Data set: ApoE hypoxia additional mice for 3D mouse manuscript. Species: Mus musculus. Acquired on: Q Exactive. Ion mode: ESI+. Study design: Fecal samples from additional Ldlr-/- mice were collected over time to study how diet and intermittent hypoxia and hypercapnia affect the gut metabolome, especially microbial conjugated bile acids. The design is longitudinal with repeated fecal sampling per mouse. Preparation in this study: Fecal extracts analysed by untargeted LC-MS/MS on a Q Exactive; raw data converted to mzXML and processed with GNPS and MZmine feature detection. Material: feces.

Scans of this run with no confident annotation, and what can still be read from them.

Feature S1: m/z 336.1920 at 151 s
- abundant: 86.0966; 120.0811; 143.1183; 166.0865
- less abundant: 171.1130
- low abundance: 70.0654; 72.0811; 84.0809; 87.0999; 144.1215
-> Tentatively Gly-Leu-Phe, CC(C)CC(NC(=O)CN)C(=O)NC(Cc1ccccc1)C(=O)O or a related isomer (C17H25N3O4, [M+H]+).
Structure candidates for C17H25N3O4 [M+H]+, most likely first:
  Gly-Leu-Phe, CC(C)CC(NC(=O)CN)C(=O)NC(Cc1ccccc1)C(=O)O 29%
  Gly-Phe-Leu, CC(C)CC(NC(=O)C(Cc1ccccc1)NC(=O)CN)C(=O)O 5%
  Gly-Phe-Ile, CCC(C)C(NC(=O)C(Cc1ccccc1)NC(=O)CN)C(=O)O 5%
  Gly-Ile-Phe, CCC(C)C(NC(=O)CN)C(=O)NC(Cc1ccccc1)C(=O)O 5%
  none of these 56%
Assigned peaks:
  171.1130: C8H15N2O2+ (C9H11NO2 lost)
  166.0865: C9H12NO2+ (C8H14N2O2 lost)
  143.1183: C7H15N2O+ (C10H11NO3 lost)
  120.0811: C8H10N+
  86.0966: C5H12N+
  84.0809: C5H10N+
  72.0811: C4H10N+
  70.0654: C4H8N+

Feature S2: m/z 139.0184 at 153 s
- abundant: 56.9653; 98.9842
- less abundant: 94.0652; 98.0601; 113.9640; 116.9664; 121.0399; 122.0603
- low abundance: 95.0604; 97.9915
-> Unassigned.

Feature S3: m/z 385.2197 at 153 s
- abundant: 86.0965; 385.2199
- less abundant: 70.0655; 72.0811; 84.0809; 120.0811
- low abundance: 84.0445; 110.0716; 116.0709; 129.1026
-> Low-mass fragments fit 129.1026 C6H13N2O+, 120.0811 C8H10N+, 116.0709 C5H10NO2+, 110.0716 C5H8N3+, 86.0965 C5H12N+, 84.0809 C5H10N+, 84.0445 C4H6NO+, 72.0811 C4H10N+, 70.0655 C4H8N+. Tentative formulas, best first: C16H29N6O5+, score 0.47.

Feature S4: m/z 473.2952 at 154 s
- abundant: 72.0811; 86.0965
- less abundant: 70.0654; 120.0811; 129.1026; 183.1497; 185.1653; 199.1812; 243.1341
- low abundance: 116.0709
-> Low-mass fragments fit 129.1026 C6H13N2O+, 120.0811 C8H10N+, 116.0709 C5H10NO2+, 86.0965 C5H12N+, 72.0811 C4H10N+, 70.0654 C4H8N+.

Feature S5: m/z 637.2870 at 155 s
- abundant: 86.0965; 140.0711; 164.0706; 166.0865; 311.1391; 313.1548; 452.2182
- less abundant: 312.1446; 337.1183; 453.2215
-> Tentative composition C33H41N4O9+.
Assigned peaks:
  452.2182: C25H30N3O5+ (C8H11NO4 lost)
  337.1183: C19H17N2O4+
  313.1548: C18H21N2O3+
  311.1391: C18H19N2O3+
  166.0865: C9H12NO2+
  164.0706: C9H10NO2+
  140.0711: C7H10NO2+
  86.0965: C5H12N+

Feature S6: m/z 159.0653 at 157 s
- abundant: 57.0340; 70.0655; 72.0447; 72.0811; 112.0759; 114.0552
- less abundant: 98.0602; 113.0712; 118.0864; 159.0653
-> Low-mass fragments fit 114.0552 C5H8NO2+, 113.0712 C5H9N2O+, 98.0602 C5H8NO+, 57.0340 C3H5O+.

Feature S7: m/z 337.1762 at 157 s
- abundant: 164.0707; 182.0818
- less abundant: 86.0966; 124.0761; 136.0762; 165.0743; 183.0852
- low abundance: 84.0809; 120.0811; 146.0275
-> Ion C17H25N2O5+, likely [M+H]+ of C17H24N2O5; structure open. This ion alone may not settle the call.
Assigned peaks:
  182.0818: C9H12NO3+ (C8H13NO2 lost)
  164.0707: C9H10NO2+ (C8H15NO3 lost)
  136.0762: C8H10NO+
  124.0761: C7H10NO+
  120.0811: C8H10N+
  86.0966: C5H12N+
  84.0809: C5H10N+

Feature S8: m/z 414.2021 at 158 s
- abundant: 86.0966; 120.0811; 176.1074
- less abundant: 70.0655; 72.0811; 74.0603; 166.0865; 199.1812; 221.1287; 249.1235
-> Tentatively Phe-Thr-Phe, CC(O)C(NC(=O)C(N)Cc1ccccc1)C(=O)NC(Cc1ccccc1)C(=O)O or a related isomer (C22H27N3O5, [M+H]+).
Structure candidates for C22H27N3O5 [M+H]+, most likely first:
  Phe-Thr-Phe, CC(O)C(NC(=O)C(N)Cc1ccccc1)C(=O)NC(Cc1ccccc1)C(=O)O 11%
  Thr-Phe-Phe, CC(O)C(N)C(=O)NC(Cc1ccccc1)C(=O)NC(Cc1ccccc1)C(=O)O 3%
  none of these 86%
Assigned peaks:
  249.1235: C13H17N2O3+ (C9H11NO2 lost)
  221.1287: C12H17N2O2+ (C10H11NO3 lost)
  176.1074: C11H14NO+
  166.0865: C9H12NO2+
  120.0811: C8H10N+
  86.0966: C5H12N+
  74.0603: C3H8NO+
  72.0811: C4H10N+
  70.0655: C4H8N+

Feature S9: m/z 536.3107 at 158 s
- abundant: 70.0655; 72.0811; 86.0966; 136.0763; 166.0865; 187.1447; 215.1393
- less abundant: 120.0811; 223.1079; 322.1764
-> Ion C26H42N5O7+, likely [M+H]+ of C26H41N5O7; structure open.
Assigned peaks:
  322.1764: C16H24N3O4+
  223.1079: C11H15N2O3+
  215.1393: C10H19N2O3+
  187.1447: C9H19N2O2+
  166.0865: C9H12NO2+
  136.0763: C8H10NO+
  120.0811: C8H10N+
  86.0966: C5H12N+
  72.0811: C4H10N+
  70.0655: C4H8N+

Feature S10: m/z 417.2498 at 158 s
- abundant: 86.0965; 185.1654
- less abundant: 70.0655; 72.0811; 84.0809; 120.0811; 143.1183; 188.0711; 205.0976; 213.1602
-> Tentatively CCC(C)C(N)C(=O)NC(C(=O)NC(Cc1c[nH]c2ccccc12)C(=O)O)C(C)C or a related isomer (C22H32N4O4, [M+H]+).
Structure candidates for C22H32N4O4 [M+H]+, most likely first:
  CCC(C)C(N)C(=O)NC(C(=O)NC(Cc1c[nH]c2ccccc12)C(=O)O)C(C)C 15%
  CCC(C)C(NC(=O)C(N)C(C)C)C(=O)NC(Cc1c[nH]c2ccccc12)C(=O)O 8%
  CC(C)CC(N)C(=O)NC(C(=O)NC(Cc1c[nH]c2ccccc12)C(=O)O)C(C)C 8%
  none of these 69%
Assigned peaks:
  213.1602: C11H21N2O2+
  205.0976: C11H13N2O2+
  188.0711: C11H10NO2+
  185.1654: C10H21N2O+
  143.1183: C7H15N2O+
  120.0811: C8H10N+
  86.0965: C5H12N+
  84.0809: C5H10N+
  72.0811: C4H10N+
  70.0655: C4H8N+

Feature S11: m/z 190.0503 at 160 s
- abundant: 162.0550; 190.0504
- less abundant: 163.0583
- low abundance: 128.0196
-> Tentatively Kynurenic acid, O=C(O)c1cc(=O)c2ccccc2[nH]1 (C10H7NO3, [M+H]+).
Structure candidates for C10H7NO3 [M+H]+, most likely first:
  Kynurenic acid, O=C(O)c1cc(=O)c2ccccc2[nH]1 55%
  8-hydroxy-2-quinolinecarboxylic acid, O=C(O)c1ccc2cccc(O)c2n1 5%
  none of these 40%
Assigned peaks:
  190.0504: precursor
  162.0550: C9H8NO2+ (CO lost)

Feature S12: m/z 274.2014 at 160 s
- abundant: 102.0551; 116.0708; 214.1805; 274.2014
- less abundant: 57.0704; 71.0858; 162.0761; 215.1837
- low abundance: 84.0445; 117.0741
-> Ion C14H28NO4+, likely [M+H]+ of C14H27NO4; structure open.
Assigned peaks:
  274.2014: precursor
  214.1805: C12H24NO2+ (C2H4O2 lost)
  162.0761: C6H12NO4+ (C8H16 lost)
  116.0708: C5H10NO2+ (C9H18O2 lost)
  102.0551: C4H8NO2+ (C10H20O2 lost)
  84.0445: C4H6NO+ (C10H22O3 lost)
  71.0858: C5H11+
  57.0704: C4H9+

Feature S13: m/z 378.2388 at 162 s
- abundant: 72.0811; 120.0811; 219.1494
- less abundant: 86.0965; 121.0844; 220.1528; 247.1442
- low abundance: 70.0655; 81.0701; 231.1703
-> Tentatively Phe-Leu-Val, CC(C)CC(NC(=O)C(N)Cc1ccccc1)C(=O)NC(C(=O)O)C(C)C or a related isomer (C20H31N3O4, [M+H]+).
Assigned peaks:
  247.1442: C14H19N2O2+ (C6H13NO2 lost)
  219.1494: C13H19N2O+ (C7H13NO3 lost)
  120.0811: C8H10N+
  86.0965: C5H12N+
  72.0811: C4H10N+
  70.0655: C4H8N+

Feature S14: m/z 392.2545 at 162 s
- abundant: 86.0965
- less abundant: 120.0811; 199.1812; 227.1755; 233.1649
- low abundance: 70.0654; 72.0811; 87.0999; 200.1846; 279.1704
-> Tentatively Leu-Ile-Phe, CCC(C)C(NC(=O)C(N)CC(C)C)C(=O)NC(Cc1ccccc1)C(=O)O or a related isomer (C21H33N3O4, [M+H]+). Class: Polypeptides.
Structure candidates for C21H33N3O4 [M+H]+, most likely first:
  Leu-Leu-Phe, CC(C)CC(N)C(=O)NC(CC(C)C)C(=O)NC(Cc1ccccc1)C(=O)O 14%
  Ile-Leu-Phe, CCC(C)C(N)C(=O)NC(CC(C)C)C(=O)NC(Cc1ccccc1)C(=O)O 5%
  Ile-Ile-Phe, CCC(C)C(N)C(=O)NC(C(=O)NC(Cc1ccccc1)C(=O)O)C(C)CC 4%
  Leu-Ile-Phe, CCC(C)C(NC(=O)C(N)CC(C)C)C(=O)NC(Cc1ccccc1)C(=O)O 3%
  none of these 74%
Assigned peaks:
  279.1704: C15H23N2O3+ (C6H11NO lost)
  233.1649: C14H21N2O+ (C7H13NO3 lost)
  227.1755: C12H23N2O2+ (C9H11NO2 lost)
  199.1812: C11H23N2O+ (C10H11NO3 lost)
  120.0811: C8H10N+
  86.0965: C5H12N+

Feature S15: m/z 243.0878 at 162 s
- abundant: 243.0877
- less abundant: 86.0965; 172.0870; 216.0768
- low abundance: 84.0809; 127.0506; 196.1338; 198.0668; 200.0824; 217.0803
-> Tentatively lumichrome, Cc1cc2nc3[nH]c(=O)[nH]c(=O)c3nc2cc1C (C12H10N4O2, [M+H]+). Class: Pteridines and derivatives.
Structure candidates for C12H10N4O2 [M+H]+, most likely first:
  lumichrome, Cc1cc2nc3[nH]c(=O)[nH]c(=O)c3nc2cc1C 58%
  1,8-dimethylbenzo[g]pteridine-2,4-dione, Cc1ccc2nc3c(=O)[nH]c(=O)n(C)c3nc2c1 4%
  none of these 38%
Assigned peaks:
  243.0877: precursor
  216.0768: C11H10N3O2+ (HCN lost)
  200.0824: C11H10N3O+ (HNCO lost)
  198.0668: C11H8N3O+ (CH3NO lost)
  172.0870: C10H10N3+ (C2HNO2 lost)
  127.0506: C5H7N2O2+ (C7H4N2 lost)

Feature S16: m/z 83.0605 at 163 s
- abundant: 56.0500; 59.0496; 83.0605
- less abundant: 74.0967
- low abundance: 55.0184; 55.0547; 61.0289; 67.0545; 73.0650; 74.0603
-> Tentatively Fomepizole, Cc1cn[nH]c1 (C4H6N2, [M+H]+).
Structure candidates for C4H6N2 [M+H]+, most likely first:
  Fomepizole, Cc1cn[nH]c1 63%
  4-methylimidazole, Cc1cnc[nH]1 6%
  none of these 31%
Assigned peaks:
  83.0605: precursor
  56.0500: C3H6N+ (HCN lost)

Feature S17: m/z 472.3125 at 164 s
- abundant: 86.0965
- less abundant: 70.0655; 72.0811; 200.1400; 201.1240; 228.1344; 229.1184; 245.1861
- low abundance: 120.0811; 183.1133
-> Ion C22H42N5O6+, likely [M+H]+ of C22H41N5O6; structure open.
Assigned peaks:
  245.1861: C12H25N2O3+
  229.1184: C10H17N2O4+
  228.1344: C10H18N3O3+
  201.1240: C9H17N2O3+
  200.1400: C9H18N3O2+
  183.1133: C9H15N2O2+
  120.0811: C8H10N+
  86.0965: C5H12N+
  72.0811: C4H10N+
  70.0655: C4H8N+

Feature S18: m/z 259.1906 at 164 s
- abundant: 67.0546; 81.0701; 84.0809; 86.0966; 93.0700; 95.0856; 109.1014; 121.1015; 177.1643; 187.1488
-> Low-mass fragments fit 109.1014 C8H13+, 95.0856 C7H11+, 86.0966 C5H12N+, 84.0809 C5H10N+, 81.0701 C6H9+, 67.0546 C5H7+.

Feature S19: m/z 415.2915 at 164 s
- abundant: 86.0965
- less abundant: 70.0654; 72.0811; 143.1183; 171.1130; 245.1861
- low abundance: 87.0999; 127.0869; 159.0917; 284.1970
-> Tentatively CC(C)CC(NC(=O)C(CC(C)C)NC(=O)C(NC(=O)C(C)N)C(C)C)C(=O)O or a related isomer (C20H38N4O5, [M+H]+). Class: Polypeptides.
Assigned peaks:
  284.1970: C14H26N3O3+ (C6H13NO2 lost)
  245.1861: C12H25N2O3+ (C8H14N2O2 lost)
  171.1130: C8H15N2O2+
  159.0917: C10H11N2+
  143.1183: C7H15N2O+
  127.0869: C6H11N2O+
  86.0965: C5H12N+
  72.0811: C4H10N+
  70.0654: C4H8N+

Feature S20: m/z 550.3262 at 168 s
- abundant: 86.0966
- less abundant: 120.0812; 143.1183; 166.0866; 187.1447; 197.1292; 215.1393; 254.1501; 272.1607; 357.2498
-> Low-mass fragments fit 143.1183 C7H15N2O+, 120.0812 C8H10N+, 86.0966 C5H12N+.

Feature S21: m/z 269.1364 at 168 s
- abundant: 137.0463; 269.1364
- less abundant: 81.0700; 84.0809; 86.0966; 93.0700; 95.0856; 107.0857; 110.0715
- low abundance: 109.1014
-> The ion is C12H22NaO5+. This ion alone may not settle the call.

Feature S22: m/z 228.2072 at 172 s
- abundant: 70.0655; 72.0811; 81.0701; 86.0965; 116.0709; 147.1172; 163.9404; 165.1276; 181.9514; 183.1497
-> Tentative composition C12H26N3O+. The call may need more than this one scan.
Assigned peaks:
  183.1497: C10H19N2O+ (C2H7N lost)
  86.0965: C5H12N+ (C7H14N2O lost)
  81.0701: C6H9+ (C6H17N3O lost)
  72.0811: C4H10N+ (C8H16N2O lost)
  70.0655: C4H8N+ (C8H18N2O lost)

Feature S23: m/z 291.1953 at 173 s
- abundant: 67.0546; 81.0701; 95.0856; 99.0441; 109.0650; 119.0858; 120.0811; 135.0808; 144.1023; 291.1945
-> Low-mass fragments fit 135.0808 C9H11O+, 119.0858 C9H11+, 109.0650 C7H9O+, 99.0441 C5H7O2+, 95.0856 C7H11+, 81.0701 C6H9+, 67.0546 C5H7+.

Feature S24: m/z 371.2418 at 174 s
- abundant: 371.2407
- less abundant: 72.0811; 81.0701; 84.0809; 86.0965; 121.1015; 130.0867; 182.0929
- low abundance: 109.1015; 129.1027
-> Low-mass fragments fit 130.0867 C6H12NO2+, 129.1027 C6H13N2O+, 121.1015 C9H13+, 109.1015 C8H13+, 86.0965 C5H12N+, 84.0809 C5H10N+, 81.0701 C6H9+, 72.0811 C4H10N+.

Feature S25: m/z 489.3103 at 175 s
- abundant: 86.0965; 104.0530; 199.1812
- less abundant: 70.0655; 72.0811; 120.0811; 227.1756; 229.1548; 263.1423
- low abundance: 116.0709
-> Low-mass fragments fit 120.0811 C8H10N+, 116.0709 C5H10NO2+, 86.0965 C5H12N+, 72.0811 C4H10N+, 70.0655 C4H8N+. Tentative formulas, best first: C23H45N4O5S+, score 0.10.

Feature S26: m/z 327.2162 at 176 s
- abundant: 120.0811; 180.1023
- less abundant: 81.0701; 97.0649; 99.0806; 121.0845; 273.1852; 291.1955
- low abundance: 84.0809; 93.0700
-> Neutral losses: 2 H2O to 291.1955. Low-mass fragments fit 120.0811 C8H10N+, 99.0806 C6H11O+, 97.0649 C6H9O+, 93.0700 C7H9+, 84.0809 C5H10N+, 81.0701 C6H9+.

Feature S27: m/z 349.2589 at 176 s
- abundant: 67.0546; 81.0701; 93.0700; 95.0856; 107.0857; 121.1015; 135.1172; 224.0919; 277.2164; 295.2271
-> Neutral losses: 3 H2O to 295.2271. Low-mass fragments fit 135.1172 C10H15+, 121.1015 C9H13+, 107.0857 C8H11+, 95.0856 C7H11+, 93.0700 C7H9+, 81.0701 C6H9+, 67.0546 C5H7+.

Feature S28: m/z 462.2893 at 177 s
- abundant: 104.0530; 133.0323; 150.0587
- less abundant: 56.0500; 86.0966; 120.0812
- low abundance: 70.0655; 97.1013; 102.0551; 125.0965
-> Low-mass fragments fit 125.0965 C8H13O+, 120.0812 C8H10N+, 102.0551 C4H8NO2+, 97.1013 C7H13+, 86.0966 C5H12N+, 70.0655 C4H8N+, 56.0500 C3H6N+. Tentative formulas, best first: C23H44NO6S+, score 0.32.

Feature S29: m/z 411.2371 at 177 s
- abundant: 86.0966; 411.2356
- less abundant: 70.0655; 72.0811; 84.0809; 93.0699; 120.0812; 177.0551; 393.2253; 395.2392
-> Low-mass fragments fit 120.0812 C8H10N+, 93.0699 C7H9+, 86.0966 C5H12N+, 84.0809 C5H10N+, 72.0811 C4H10N+, 70.0655 C4H8N+.

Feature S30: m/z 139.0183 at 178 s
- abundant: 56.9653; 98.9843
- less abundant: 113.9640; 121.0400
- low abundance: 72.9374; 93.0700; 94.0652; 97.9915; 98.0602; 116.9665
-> Not annotated.

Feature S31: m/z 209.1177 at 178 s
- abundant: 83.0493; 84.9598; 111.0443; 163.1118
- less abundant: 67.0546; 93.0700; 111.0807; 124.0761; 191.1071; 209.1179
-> The ion is C12H17O3+. May be an in-source fragment.
Assigned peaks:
  209.1179: precursor
  191.1071: C12H15O2+ (H2O lost)
  163.1118: C11H15O+ (CH2O2 lost)
  111.0807: C7H11O+ (C5H6O2 lost)
  111.0443: C6H7O2+ (C6H10O lost)
  93.0700: C7H9+ (C5H8O3 lost)
  83.0493: C5H7O+ (C7H10O2 lost)
  67.0546: C5H7+ (C7H10O3 lost)

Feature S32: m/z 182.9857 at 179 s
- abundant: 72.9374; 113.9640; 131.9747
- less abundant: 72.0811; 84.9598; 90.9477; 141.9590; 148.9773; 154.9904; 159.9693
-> Likely inorganic or metal-containing ion.

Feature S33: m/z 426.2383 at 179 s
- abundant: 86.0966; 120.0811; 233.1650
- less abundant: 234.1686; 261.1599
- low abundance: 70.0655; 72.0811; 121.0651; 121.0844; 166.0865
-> Tentatively Leu-Phe-Phe, CC(C)CC(N)C(=O)NC(Cc1ccccc1)C(=O)NC(Cc1ccccc1)C(=O)O or a related isomer (C24H31N3O4, [M+H]+). Class: Polypeptides.
Structure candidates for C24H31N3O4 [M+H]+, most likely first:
  Ile-Phe-Phe, CCC(C)C(N)C(=O)NC(Cc1ccccc1)C(=O)NC(Cc1ccccc1)C(=O)O 13%
  Leu-Phe-Phe, CC(C)CC(N)C(=O)NC(Cc1ccccc1)C(=O)NC(Cc1ccccc1)C(=O)O 11%
  none of these 76%
Assigned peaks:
  261.1599: C15H21N2O2+ (C9H11NO2 lost)
  233.1650: C14H21N2O+ (C10H11NO3 lost)
  166.0865: C9H12NO2+
  121.0651: C8H9O+
  120.0811: C8H10N+
  86.0966: C5H12N+
  72.0811: C4H10N+
  70.0655: C4H8N+

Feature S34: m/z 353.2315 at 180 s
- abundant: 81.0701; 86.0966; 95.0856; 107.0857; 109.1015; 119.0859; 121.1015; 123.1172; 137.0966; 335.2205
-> Neutral losses: H2O to 335.2205. Low-mass fragments fit 137.0966 C9H13O+, 123.1172 C9H15+, 121.1015 C9H13+, 119.0859 C9H11+, 109.1015 C8H13+, 107.0857 C8H11+, 95.0856 C7H11+, 86.0966 C5H12N+, 81.0701 C6H9+.
